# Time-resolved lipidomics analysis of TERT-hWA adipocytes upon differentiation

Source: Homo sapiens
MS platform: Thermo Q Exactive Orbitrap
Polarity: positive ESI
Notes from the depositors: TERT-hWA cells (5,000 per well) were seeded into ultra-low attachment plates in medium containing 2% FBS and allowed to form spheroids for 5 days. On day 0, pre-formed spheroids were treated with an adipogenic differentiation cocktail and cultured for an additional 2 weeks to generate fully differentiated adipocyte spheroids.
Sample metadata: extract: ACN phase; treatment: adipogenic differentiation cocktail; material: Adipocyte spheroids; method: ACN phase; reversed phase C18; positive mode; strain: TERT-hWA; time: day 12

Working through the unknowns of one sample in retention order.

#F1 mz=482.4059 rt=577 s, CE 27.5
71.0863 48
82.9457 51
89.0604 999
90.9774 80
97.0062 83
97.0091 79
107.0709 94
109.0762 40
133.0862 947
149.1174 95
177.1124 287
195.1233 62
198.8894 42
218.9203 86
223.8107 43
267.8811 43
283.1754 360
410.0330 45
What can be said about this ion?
Likely formula C25H52O7 ([M+NH4]+, ion C25H56NO7+). Likely class: Organooxygen compounds.
Chance of each structure for C25H52O7 [M+NH4]+: 0.27 CCCCCCCCCCCCCOCCOCCOCCOCCOCCOCCO; 0.08 CCCCCCCCCCCC(C)OCCOCCOCCOCCOCCOCCO (in silico); 0.65 none of these
Fragment ions: 71.0863 C5H11+; 107.0709 C4H11O3+; 149.1174 C7H17O3+; 195.1233 C8H19O5+; 283.1754 C12H27O7+

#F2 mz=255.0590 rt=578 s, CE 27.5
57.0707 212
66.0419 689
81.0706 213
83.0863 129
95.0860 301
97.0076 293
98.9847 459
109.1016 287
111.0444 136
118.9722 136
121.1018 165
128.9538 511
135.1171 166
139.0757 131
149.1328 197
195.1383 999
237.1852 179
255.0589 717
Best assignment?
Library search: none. Formula: undetermined. The spectrum may be mixed.

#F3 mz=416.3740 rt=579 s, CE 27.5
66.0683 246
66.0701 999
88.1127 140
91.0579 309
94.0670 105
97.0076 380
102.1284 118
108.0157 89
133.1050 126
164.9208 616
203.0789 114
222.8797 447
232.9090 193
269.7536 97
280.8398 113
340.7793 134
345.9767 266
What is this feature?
Best ion formula, uncertain: C24H50NO4+. Much of the strong signal is not assigned to this ion.

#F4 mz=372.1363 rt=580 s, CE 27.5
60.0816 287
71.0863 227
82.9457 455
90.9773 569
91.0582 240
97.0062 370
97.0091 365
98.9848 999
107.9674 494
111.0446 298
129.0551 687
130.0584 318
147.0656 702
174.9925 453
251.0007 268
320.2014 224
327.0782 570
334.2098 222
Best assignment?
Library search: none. Formula: undetermined. Mass differences fit C2H7N to 327.0782. Fragments with one fitting formula: 147.0656 C6H11O4+, 129.0551 C6H9O3+, 111.0446 C6H7O2+. The spectrum may be mixed.

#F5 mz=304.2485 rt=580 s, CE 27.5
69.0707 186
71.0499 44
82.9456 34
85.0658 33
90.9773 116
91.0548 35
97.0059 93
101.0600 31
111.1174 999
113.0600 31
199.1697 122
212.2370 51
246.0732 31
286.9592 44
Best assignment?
Likely 2,2,4-Trimethyl-1,3-pentadienol diisobutyrate, CC(C)C(=O)OCC(C)(C)C(OC(=O)C(C)C)C(C)C (C16H30O4, [M+NH4]+). Likely class: Carboxylic acids and derivatives.
Chance of each structure for C16H30O4 [M+NH4]+: 0.87 2,2,4-Trimethyl-1,3-pentadienol diisobutyrate, CC(C)C(=O)OCC(C)(C)C(OC(=O)C(C)C)C(C)C; 0.04 (3-butanoyloxy-2,2,4-trimethylpentyl) butanoate, CCCC(=O)OCC(C)(C)C(OC(=O)CCC)C(C)C; 0.09 none of these
Fragment ions: 69.0707 C5H9+; 71.0499 C4H7O+ from *C(=O)C(C)C; 111.1174 C8H15+; 199.1697 C12H23O2+; 212.2370 C14H30N+ (C2H4O4 lost)

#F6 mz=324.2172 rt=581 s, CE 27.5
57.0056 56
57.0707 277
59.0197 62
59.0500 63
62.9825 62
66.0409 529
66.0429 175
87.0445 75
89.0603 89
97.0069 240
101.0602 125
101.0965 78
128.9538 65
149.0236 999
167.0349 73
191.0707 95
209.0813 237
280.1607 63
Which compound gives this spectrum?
Likely formula C18H26O4 ([M+NH4]+, ion C18H30NO4+). Likely class: Benzene and substituted derivatives.
Chance of each structure for C18H26O4 [M+NH4]+: 0.05 4-O-heptyl 1-O-propyl benzene-1,4-dicarboxylate, CCCCCCCOC(=O)c1ccc(C(=O)OCCC)cc1; 0.05 2-O-heptyl 1-O-propyl benzene-1,2-dicarboxylate, CCCCCCCOC(=O)c1ccccc1C(=O)OCCC; 0.90 none of these
Fragment ions: 57.0707 C4H9+; 59.0500 C3H7O+; 87.0445 C4H7O2+; 101.0602 C5H9O2+; 101.0965 C6H13O+; 149.0236 C8H5O3+; 167.0349 C8H7O4+; 209.0813 C11H13O4+

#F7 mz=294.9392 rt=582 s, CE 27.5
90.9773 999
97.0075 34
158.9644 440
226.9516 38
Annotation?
Likely inorganic or metal-containing ion.

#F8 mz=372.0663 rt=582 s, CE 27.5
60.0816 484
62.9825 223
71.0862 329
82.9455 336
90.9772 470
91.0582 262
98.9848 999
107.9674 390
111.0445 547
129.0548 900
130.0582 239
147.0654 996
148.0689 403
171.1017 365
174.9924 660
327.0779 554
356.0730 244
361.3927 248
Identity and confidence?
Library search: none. Ranked ion formulas (unconfirmed): C15H19NO6PS+ (score 0.17, explains 64%); C16H19ClNO5S+ (score 0.16, explains 53%). Fragments with one fitting formula: 171.1017 C9H15O3+, 147.0654 C6H11O4+, 129.0548 C6H9O3+, 111.0445 C6H7O2+, 71.0862 C5H11+. The spectrum may be mixed.
